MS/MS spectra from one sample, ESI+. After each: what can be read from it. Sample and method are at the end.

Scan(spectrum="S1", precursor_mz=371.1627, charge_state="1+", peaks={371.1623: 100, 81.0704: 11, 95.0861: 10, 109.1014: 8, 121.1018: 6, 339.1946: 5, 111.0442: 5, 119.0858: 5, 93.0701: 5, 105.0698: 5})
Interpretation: Reads as siloxane background ion. A better scan would help confirm this. Confidence 0.93. RT = 649 s

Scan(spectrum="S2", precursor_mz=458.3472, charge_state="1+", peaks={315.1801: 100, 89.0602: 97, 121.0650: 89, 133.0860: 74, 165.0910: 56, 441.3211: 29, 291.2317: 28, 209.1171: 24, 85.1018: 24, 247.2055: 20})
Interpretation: Tentatively CCCCCCCCCc1ccc(OCCOCCOCCOCCOCCO)cc1 or a related isomer (C25H44O6, [M+NH4]+). Likely class: Benzene and substituted derivatives. Confidence 0.51. RT = 641 s.
Ranked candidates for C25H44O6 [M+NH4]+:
- CCCCCCC(C)(C)c1ccc(OCCOCCOCCOCCOCCO)cc1 (0.28)
- CCCCCCCCCc1ccc(OCCOCCOCCOCCOCCO)cc1 (0.14)
- not listed (0.58)
Annotated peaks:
- 85.1018: C6H13+
- 121.0650: C8H9O+
- 165.0910: C10H13O2+
- 209.1171: C12H17O3+
- 247.2055: C17H27O+
- 315.1801: C16H27O6+
- 441.3211: C25H45O6+ (NH3 lost)

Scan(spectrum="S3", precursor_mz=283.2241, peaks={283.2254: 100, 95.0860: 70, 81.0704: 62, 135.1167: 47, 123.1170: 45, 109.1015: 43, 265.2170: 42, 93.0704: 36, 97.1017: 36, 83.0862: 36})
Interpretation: Small ions: 83.0862 C6H11+, 81.0704 C6H9+. Candidate ion formulas, none certain: C15H32NaO3+, score 0.25. RT = 640 s

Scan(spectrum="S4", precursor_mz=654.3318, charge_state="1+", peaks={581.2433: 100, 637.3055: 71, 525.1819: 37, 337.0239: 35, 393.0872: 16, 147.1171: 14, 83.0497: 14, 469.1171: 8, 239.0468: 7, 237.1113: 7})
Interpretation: [M+NH4]+ of C33H50O8P2; best candidate, uncertain: CC(C)(C)c1ccc(OP2(=O)OCC3(CO2)COP(=O)(Oc2ccc(C(C)(C)C)cc2C(C)(C)C)OC3)c(C(C)(C)C)c1. Likely class: Organic phosphoric acids and derivatives. Confidence 0.66. RT = 661 s.
Ranked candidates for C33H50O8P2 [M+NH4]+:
- CC(C)(C)c1ccc(OP2(=O)OCC3(CO2)COP(=O)(Oc2ccc(C(C)(C)C)cc2C(C)(C)C)OC3)c(C(C)(C)C)c1 (0.66)
- not listed (0.34)
Annotated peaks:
- 83.0497: C5H7O+
- 147.1171: C11H15+
- 239.0468: C11H12O4P+
- 337.0239: C11H15O8P2+
- 393.0872: C15H23O8P2+
- 525.1819: C25H35O8P2+
- 581.2433: C29H43O8P2+ (C4H11N lost)
- 637.3055: C33H51O8P2+ (NH3 lost)

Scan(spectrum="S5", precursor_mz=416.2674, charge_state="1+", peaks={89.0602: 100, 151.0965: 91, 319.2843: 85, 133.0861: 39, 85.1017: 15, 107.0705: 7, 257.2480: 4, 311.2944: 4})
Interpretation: Tentatively 2-[2-(2-dodecoxyethoxy)ethoxy]ethyl hydrogen sulfate, CCCCCCCCCCCCOCCOCCOCCOS(=O)(=O)O or a related isomer (C18H38O7S, [M+NH4]+). Likely class: Organic sulfuric acids and derivatives. Confidence 0.70. RT = 657 s.
Ranked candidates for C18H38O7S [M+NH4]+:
- 2-[2-(2-dodecoxyethoxy)ethoxy]ethyl hydrogen sulfate, CCCCCCCCCCCCOCCOCCOCCOS(=O)(=O)O (0.70)
- not listed (0.30)
Annotated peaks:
- 85.1017: C6H13+
- 89.0602: C4H9O2+
- 107.0705: C4H11O3+
- 133.0861: C6H13O3+
- 151.0965: C6H15O4+
- 257.2480: C16H33O2+
- 319.2843: C18H39O4+ (H3NO3S lost)

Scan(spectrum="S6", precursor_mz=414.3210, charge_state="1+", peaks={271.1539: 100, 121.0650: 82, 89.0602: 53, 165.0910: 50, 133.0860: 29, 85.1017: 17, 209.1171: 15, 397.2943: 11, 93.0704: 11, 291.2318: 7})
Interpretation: C23H44NO5+; most likely C23H40O5 as [M+NH4]+. No structure assigned. Confidence 1.00. RT = 643 s.
Ranked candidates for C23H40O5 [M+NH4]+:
- CCCCCCC(C)(C)c1ccc(OCCOCCOCCOCCO)cc1 (0.30)
- not listed (0.70)
Annotated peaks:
- 85.1017: C6H13+
- 93.0704: C7H9+
- 121.0650: C8H9O+
- 165.0910: C10H13O2+
- 209.1171: C12H17O3+
- 271.1539: C14H23O5+

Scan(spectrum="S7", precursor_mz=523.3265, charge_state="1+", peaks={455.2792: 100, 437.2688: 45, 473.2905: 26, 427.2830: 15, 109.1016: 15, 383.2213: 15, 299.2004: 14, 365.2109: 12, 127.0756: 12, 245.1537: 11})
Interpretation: C29H47O8+; most likely C29H46O8 as [M+H]+. No structure assigned. Confidence 0.89. RT = 663 s.
Annotated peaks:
- 109.1016: C8H13+
- 127.0756: C7H11O2+
- 245.1537: C16H21O2+
- 299.2004: C20H27O2+
- 437.2688: C28H37O4+ (CH10O4 lost)
- 455.2792: C28H39O5+ (CH8O3 lost)
- 473.2905: C28H41O6+ (CH6O2 lost)

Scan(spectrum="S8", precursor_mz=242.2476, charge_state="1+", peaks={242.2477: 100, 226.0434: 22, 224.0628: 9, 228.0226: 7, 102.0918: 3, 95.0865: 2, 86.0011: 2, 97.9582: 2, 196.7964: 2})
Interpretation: C15H32NO+; most likely C15H31NO as [M+H]+. No structure assigned. RT = 651 s

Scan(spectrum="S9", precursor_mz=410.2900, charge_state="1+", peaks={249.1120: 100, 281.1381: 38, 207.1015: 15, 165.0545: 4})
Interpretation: Ion formula probably C23H40NO5+. A better scan would help confirm this. Some main peaks are unassigned, so the spectrum may be mixed. RT = 660 s

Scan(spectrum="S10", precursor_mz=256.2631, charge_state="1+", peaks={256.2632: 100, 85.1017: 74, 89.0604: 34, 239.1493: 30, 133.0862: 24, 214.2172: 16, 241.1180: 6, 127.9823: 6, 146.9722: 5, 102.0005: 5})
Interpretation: Composition C16H34NO+; not identified further. A better scan would help confirm this. Confidence 0.97. RT = 653 s.
Annotated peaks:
- 85.1017: C6H13+
- 214.2172: C13H28NO+ (C3H6 lost)
- 256.2632: precursor

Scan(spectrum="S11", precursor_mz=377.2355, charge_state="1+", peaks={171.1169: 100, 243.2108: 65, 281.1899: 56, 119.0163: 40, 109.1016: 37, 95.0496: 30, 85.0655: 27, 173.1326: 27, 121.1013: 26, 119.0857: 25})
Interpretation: C19H37O5S+; most likely C19H36O5S as [M+H]+. No structure assigned. Likely class: Carboxylic acids and derivatives. A better scan would help confirm this. Confidence 0.86. RT = 647 s.
Annotated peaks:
- 85.0655: C5H9O+
- 95.0496: C6H7O+
- 109.1016: C8H13+
- 119.0163: C4H7O2S+
- 119.0857: C9H11+
- 121.1013: C9H13+
- 171.1169: C13H15+
- 173.1326: C13H17+
- 243.2108: C18H27+

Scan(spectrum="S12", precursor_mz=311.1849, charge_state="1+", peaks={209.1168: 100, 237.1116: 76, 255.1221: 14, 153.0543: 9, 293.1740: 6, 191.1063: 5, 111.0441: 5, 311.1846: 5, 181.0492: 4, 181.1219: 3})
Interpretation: Ion formula probably C17H27O5+. Confidence 0.83. RT = 640 s.
Annotated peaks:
- 111.0441: C6H7O2+
- 153.0543: C8H9O3+
- 181.0492: C9H9O4+
- 191.1063: C12H15O2+
- 209.1168: C12H17O3+
- 311.1846: precursor

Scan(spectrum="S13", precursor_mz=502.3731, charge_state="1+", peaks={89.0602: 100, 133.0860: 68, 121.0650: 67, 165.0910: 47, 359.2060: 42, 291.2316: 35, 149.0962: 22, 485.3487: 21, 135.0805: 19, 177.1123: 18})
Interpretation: Tentatively CCCCCCCCCc1ccc(OCCOCCOCCOCCOCCOCCO)cc1 or a related isomer (C27H48O7, [M+NH4]+). Likely class: Benzene and substituted derivatives. Confidence 0.51. RT = 642 s.
Ranked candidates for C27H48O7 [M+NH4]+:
- CCCCCCC(C)(C)c1ccc(OCCOCCOCCOCCOCCOCCO)cc1 (0.21)
- CCCCCCCCCc1ccc(OCCOCCOCCOCCOCCOCCO)cc1 (0.14)
- not listed (0.65)
Annotated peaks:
- 121.0650: C8H9O+
- 135.0805: C9H11O+
- 149.0962: C10H13O+
- 165.0910: C10H13O2+
- 485.3487: C27H49O7+ (NH3 lost)

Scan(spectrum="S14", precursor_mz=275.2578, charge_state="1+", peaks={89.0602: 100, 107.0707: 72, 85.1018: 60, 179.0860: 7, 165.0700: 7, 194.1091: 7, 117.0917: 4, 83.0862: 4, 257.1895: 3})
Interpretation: [M+H]+ of C16H34O3; probably 2-(2-dodecoxyethoxy)ethanol, CCCCCCCCCCCCOCCOCCO or a near isomer. Likely class: Organooxygen compounds. Confidence 0.74. RT = 654 s.
Ranked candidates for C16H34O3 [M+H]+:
- 2-(2-dodecoxyethoxy)ethanol, CCCCCCCCCCCCOCCOCCO (0.74)
- not listed (0.26)
Annotated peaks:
- 85.1018: C6H13+
- 107.0707: C4H11O3+
- 117.0917: C6H13O2+

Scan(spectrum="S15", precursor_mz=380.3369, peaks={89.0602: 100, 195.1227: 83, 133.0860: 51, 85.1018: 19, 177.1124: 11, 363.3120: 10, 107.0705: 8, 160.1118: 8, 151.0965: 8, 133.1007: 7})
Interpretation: [M+NH4]+ of C20H42O5; probably 3,6,9,12-Tetraoxatetracosan-1-ol, CCCCCCCCCCCCOCCOCCOCCOCCO or a near isomer. Likely class: Organooxygen compounds. Confidence 0.80. RT = 651 s.
Ranked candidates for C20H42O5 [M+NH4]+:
- 3,6,9,12-Tetraoxatetracosan-1-ol, CCCCCCCCCCCCOCCOCCOCCOCCO (0.80)
- 2-[2-[2-[2-(3-methylundecoxy)ethoxy]ethoxy]ethoxy]ethanol, CCCCCCCCC(C)CCOCCOCCOCCOCCO (0.06)
- not listed (0.14)
Annotated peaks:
- 85.1018: C6H13+
- 107.0705: C4H11O3+
- 133.1007: C10H13+
- 151.0965: C6H15O4+
- 195.1227: C8H19O5+
- 363.3120: C20H43O5+ (NH3 lost)

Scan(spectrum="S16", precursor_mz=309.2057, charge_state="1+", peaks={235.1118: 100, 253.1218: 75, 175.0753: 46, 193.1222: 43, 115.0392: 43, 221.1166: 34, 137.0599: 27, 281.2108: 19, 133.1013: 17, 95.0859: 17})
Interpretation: Composition C18H29O4+; not identified further. A better scan would help confirm this. Confidence 0.95. RT = 640 s.
Annotated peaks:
- 95.0859: C7H11+
- 115.0392: C5H7O3+
- 133.1013: C10H13+
- 137.0599: C8H9O2+
- 193.1222: C12H17O2+

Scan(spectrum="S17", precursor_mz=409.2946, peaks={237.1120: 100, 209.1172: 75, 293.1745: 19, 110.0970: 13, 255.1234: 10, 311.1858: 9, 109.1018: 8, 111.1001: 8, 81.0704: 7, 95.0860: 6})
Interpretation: Ion formula probably C24H41O5+. This ion alone may not settle the call. Confidence 0.78. RT = 663 s.
Annotated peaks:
- 81.0704: C6H9+
- 95.0860: C7H11+
- 109.1018: C8H13+
- 209.1172: C12H17O3+
- 237.1120: C13H17O4+
- 255.1234: C13H19O5+
- 293.1745: C17H25O4+
- 311.1858: C17H27O5+ (C7H14 lost)

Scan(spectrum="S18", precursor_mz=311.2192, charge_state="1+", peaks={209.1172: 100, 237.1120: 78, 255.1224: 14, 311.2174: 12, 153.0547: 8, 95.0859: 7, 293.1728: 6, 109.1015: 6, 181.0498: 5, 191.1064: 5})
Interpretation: Ion formula probably C16H32NaO4+. A better scan would help confirm this. Some main peaks are unassigned, so the spectrum may be mixed. RT = 648 s

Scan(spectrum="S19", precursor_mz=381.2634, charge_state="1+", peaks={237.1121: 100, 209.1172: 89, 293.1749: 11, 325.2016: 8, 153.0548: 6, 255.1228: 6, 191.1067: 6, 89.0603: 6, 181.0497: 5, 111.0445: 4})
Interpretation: C22H37O5+; most likely C22H36O5 as [M+H]+. No structure assigned. Confidence 0.87. RT = 650 s.
Annotated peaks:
- 153.0548: C8H9O3+
- 181.0497: C9H9O4+
- 191.1067: C12H15O2+
- 209.1172: C12H17O3+
- 237.1121: C13H17O4+
- 255.1228: C13H19O5+
- 293.1749: C17H25O4+ (C5H12O lost)
- 325.2016: C18H29O5+ (C4H8 lost)

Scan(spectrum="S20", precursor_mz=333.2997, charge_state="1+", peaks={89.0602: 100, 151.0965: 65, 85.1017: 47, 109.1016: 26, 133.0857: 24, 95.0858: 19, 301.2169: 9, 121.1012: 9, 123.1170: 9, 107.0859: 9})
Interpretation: Tentatively 2-[2-(2-tridecoxyethoxy)ethoxy]ethanol, CCCCCCCCCCCCCOCCOCCOCCO or a related isomer (C19H40O4, [M+H]+). Likely class: Organooxygen compounds. Confidence 0.51. RT = 655 s.
Ranked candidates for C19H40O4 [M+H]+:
- 2-[2-(2-tridecoxyethoxy)ethoxy]ethanol, CCCCCCCCCCCCCOCCOCCOCCO (0.17)
- not listed (0.83)
Annotated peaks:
- 85.1017: C6H13+
- 95.0858: C7H11+
- 107.0859: C8H11+
- 109.1016: C8H13+
- 121.1012: C9H13+
- 123.1170: C9H15+
- 151.0965: C6H15O4+

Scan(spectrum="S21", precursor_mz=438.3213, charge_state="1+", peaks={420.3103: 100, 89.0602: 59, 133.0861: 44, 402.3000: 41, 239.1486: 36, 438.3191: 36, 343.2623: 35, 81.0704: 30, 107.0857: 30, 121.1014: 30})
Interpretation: Composition C25H44NO5+; not identified further. Confidence 0.97. RT = 647 s.
Annotated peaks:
- 81.0704: C6H9+
- 107.0857: C8H11+
- 121.1014: C9H13+
- 402.3000: C25H40NO3+ (2 H2O lost)
- 438.3191: precursor

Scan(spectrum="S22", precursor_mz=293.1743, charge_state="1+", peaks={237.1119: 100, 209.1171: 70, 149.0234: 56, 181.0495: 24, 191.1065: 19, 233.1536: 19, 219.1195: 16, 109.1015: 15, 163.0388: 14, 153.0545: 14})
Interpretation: C17H25O4+; most likely C17H24O4 as [M+H]+. No structure assigned. Confidence 0.77. RT = 642 s.
Annotated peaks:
- 109.1015: C8H13+
- 149.0234: C8H5O3+
- 153.0545: C8H9O3+
- 163.0388: C9H7O3+
- 181.0495: C9H9O4+
- 191.1065: C12H15O2+
- 209.1171: C12H17O3+ (C5H8O lost)
- 233.1536: C15H21O2+ (C2H4O2 lost)
- 237.1119: C13H17O4+ (C4H8 lost)

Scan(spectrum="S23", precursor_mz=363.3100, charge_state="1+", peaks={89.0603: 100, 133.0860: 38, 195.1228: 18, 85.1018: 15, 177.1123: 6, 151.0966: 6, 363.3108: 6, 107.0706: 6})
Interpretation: Tentatively 3,6,9,12-Tetraoxatetracosan-1-ol, CCCCCCCCCCCCOCCOCCOCCOCCO or a related isomer (C20H42O5, [M+H]+). Confidence 0.58. RT = 653 s.
Ranked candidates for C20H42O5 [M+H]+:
- 3,6,9,12-Tetraoxatetracosan-1-ol, CCCCCCCCCCCCOCCOCCOCCOCCO (0.30)
- 2-[2-[2-[2-(3-methylundecoxy)ethoxy]ethoxy]ethoxy]ethanol, CCCCCCCCC(C)CCOCCOCCOCCOCCO (0.03)
- not listed (0.67)
Annotated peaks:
- 85.1018: C6H13+
- 107.0706: C4H11O3+
- 151.0966: C6H15O4+
- 195.1228: C8H19O5+
- 363.3108: precursor

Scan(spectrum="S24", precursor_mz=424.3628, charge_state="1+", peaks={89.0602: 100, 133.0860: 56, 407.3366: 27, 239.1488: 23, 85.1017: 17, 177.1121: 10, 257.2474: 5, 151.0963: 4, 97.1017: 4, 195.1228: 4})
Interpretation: [M+NH4]+ of C22H46O6; probably Laureth-5, CCCCCCCCCCCCOCCOCCOCCOCCOCCO or a near isomer. Likely class: Organooxygen compounds. Confidence 0.82. RT = 652 s.
Ranked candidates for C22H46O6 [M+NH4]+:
- Laureth-5, CCCCCCCCCCCCOCCOCCOCCOCCOCCO (0.82)
- not listed (0.18)
Annotated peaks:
- 85.1017: C6H13+
- 151.0963: C6H15O4+
- 239.1488: C10H23O6+
- 407.3366: C22H47O6+ (NH3 lost)

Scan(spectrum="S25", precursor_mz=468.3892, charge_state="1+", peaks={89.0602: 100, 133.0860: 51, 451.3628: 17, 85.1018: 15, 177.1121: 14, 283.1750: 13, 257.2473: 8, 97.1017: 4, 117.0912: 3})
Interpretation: C24H54NO7+; most likely C24H50O7 as [M+NH4]+. No structure assigned. Likely class: Organooxygen compounds. Confidence 0.82. RT = 651 s.
Ranked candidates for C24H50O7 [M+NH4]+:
- Hexaethylene glycol monododecyl ether, CCCCCCCCCCCCOCCOCCOCCOCCOCCOCCO (0.38)
- CCCCCCCCCCC(C)OCCOCCOCCOCCOCCOCCO (in silico) (0.05)
- not listed (0.57)
Annotated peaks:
- 85.1018: C6H13+
- 257.2473: C16H33O2+
- 283.1750: C12H27O7+
- 451.3628: C24H51O7+ (NH3 lost)

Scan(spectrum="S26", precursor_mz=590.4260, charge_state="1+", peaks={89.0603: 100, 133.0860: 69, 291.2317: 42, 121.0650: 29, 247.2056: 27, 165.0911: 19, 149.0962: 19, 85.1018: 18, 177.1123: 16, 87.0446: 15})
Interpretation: Tentatively CCCCCCCCCc1ccc(OCCOCCOCCOCCOCCOCCOCCOCCO)cc1 or a related isomer (C31H56O9, [M+NH4]+). Likely class: Phenol ethers. Confidence 0.52. RT = 639 s.
Ranked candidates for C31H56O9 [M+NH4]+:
- CCCCCCCCCc1ccc(OCCOCCOCCOCCOCCOCCOCCOCCO)cc1 (0.30)
- CCCCCCC(C)(C)c1ccc(OCCOCCOCCOCCOCCOCCOCCOCCO)cc1 (0.20)
- not listed (0.50)
Annotated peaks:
- 85.1018: C6H13+
- 87.0446: C4H7O2+
- 121.0650: C8H9O+
- 149.0962: C10H13O+
- 165.0911: C10H13O2+
- 247.2056: C17H27O+
- 291.2317: C19H31O2+

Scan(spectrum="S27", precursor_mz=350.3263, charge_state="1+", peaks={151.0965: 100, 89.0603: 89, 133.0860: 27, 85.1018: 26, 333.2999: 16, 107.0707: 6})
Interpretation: Tentatively 2-[2-(2-tridecoxyethoxy)ethoxy]ethanol, CCCCCCCCCCCCCOCCOCCOCCO or a related isomer (C19H40O4, [M+NH4]+). Likely class: Organooxygen compounds. Confidence 0.57. RT = 657 s.
Ranked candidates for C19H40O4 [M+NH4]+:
- 2-[2-(2-tridecoxyethoxy)ethoxy]ethanol, CCCCCCCCCCCCCOCCOCCOCCO (0.57)
- not listed (0.43)
Annotated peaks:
- 85.1018: C6H13+
- 107.0707: C4H11O3+
- 151.0965: C6H15O4+
- 333.2999: C19H41O4+ (NH3 lost)

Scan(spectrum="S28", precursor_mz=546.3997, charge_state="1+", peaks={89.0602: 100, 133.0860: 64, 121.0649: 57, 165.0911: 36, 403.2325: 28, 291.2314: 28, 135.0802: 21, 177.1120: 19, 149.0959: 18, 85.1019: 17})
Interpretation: Tentatively CCCCCCCCCc1ccc(OCCOCCOCCOCCOCCOCCOCCO)cc1 or a related isomer (C29H52O8, [M+NH4]+). Confidence 0.52. RT = 644 s.
Ranked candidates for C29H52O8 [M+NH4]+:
- CCCCCCCCCc1ccc(OCCOCCOCCOCCOCCOCCOCCO)cc1 (0.23)
- CCCCCCC(C)(C)c1ccc(OCCOCCOCCOCCOCCOCCOCCO)cc1 (0.11)
- CCCCCCCCCc1ccccc1OCCOCCOCCOCCOCCOCCOCCO (0.05)
- CCC(C)CCC(CC)c1ccc(OCCOCCOCCOCCOCCOCCOCCO)cc1 (0.04)
- not listed (0.57)
Annotated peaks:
- 85.1019: C6H13+
- 121.0649: C8H9O+
- 135.0802: C9H11O+
- 149.0959: C10H13O+
- 165.0911: C10H13O2+
- 403.2325: C20H35O8+

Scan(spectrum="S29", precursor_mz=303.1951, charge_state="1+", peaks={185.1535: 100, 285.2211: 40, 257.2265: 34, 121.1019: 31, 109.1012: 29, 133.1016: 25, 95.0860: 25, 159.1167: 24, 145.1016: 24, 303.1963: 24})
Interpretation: Ion formula probably C19H27O3+. Confidence 0.84. RT = 652 s.
Annotated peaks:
- 95.0860: C7H11+
- 109.1012: C8H13+
- 121.1019: C9H13+
- 133.1016: C10H13+
- 145.1016: C11H13+
- 159.1167: C12H15+
- 185.1535: C11H21O2+
- 303.1963: precursor

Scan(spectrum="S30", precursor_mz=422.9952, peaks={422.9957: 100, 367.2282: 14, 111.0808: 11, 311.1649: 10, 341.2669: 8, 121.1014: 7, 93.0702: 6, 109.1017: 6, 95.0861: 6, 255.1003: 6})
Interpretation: Small ions: 121.1014 C9H13+, 111.0808 C7H11O+, 109.1017 C8H13+, 95.0861 C7H11+, 93.0702 C7H9+. RT = 660 s

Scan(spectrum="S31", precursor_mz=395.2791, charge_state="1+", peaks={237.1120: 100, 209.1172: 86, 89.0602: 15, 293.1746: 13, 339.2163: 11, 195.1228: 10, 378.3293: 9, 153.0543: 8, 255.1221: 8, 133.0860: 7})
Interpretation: C23H39O5+; most likely C23H38O5 as [M+H]+. No structure assigned. Confidence 0.81. RT = 656 s.
Annotated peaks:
- 153.0543: C8H9O3+
- 195.1228: C8H19O5+
- 209.1172: C12H17O3+
- 237.1120: C13H17O4+
- 293.1746: C17H25O4+

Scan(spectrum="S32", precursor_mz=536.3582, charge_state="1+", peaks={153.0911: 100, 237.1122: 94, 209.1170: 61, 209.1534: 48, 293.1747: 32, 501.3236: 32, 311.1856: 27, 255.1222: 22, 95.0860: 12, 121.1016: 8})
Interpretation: C30H50NO7+; most likely C30H46O7 as [M+NH4]+. No structure assigned. Confidence 0.86. RT = 658 s.
Annotated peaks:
- 95.0860: C7H11+
- 121.1016: C9H13+
- 153.0911: C9H13O2+
- 209.1170: C12H17O3+
- 209.1534: C13H21O2+
- 237.1122: C13H17O4+
- 293.1747: C17H25O4+
- 311.1856: C17H27O5+
- 501.3236: C30H45O6+ (H2O + NH3 lost)

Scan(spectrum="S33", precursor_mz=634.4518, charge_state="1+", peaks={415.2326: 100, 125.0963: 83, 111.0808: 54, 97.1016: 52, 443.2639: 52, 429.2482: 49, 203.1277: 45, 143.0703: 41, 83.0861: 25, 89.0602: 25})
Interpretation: C33H64NO10+; most likely C33H60O10 as [M+NH4]+. No structure assigned. Confidence 0.91. RT = 639 s.
Annotated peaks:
- 83.0861: C6H11+
- 89.0602: C4H9O2+
- 97.1016: C7H13+
- 111.0808: C7H11O+
- 125.0963: C8H13O+
- 143.0703: C7H11O3+
- 203.1277: C10H19O4+

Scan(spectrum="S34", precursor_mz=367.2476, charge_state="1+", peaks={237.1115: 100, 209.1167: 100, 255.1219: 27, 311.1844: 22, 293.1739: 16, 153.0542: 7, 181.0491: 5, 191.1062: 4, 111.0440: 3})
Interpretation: Ion formula probably C21H35O5+. A better scan would help confirm this. RT = 640 s

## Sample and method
Source given for the study: environmental samples
Mass spectrometer: Q Exactive
Preparation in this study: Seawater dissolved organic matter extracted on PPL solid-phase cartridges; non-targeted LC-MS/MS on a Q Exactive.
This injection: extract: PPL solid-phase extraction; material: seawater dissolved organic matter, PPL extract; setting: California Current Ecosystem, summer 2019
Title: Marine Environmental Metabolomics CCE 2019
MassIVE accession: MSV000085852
